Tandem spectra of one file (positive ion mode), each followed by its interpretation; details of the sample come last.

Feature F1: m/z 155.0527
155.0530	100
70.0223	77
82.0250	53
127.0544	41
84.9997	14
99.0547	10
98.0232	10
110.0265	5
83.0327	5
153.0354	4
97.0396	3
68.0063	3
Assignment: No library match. Formula: undetermined. Elutes at 0.3 min.

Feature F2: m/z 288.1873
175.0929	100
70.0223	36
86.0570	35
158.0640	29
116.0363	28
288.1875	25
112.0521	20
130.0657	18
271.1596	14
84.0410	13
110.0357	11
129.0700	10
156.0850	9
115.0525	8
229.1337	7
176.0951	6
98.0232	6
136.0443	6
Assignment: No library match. Formula: undetermined. Neutral losses: NH3 to 271.1596. Elutes at 0.3 min.

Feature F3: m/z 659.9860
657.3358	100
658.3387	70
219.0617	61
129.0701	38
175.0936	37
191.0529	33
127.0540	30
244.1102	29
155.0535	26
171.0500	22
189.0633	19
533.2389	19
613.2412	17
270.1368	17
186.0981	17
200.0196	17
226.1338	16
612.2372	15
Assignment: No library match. Formula: undetermined. By mass alone: 127.0540 C10H7+. Elutes at 0.2 min.

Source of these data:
Organism or sample type: Paenibacillus
Instrument: impact HD
Run details: medium: Nutrient Broth; time: 96 h; material: bacterial culture extract
Data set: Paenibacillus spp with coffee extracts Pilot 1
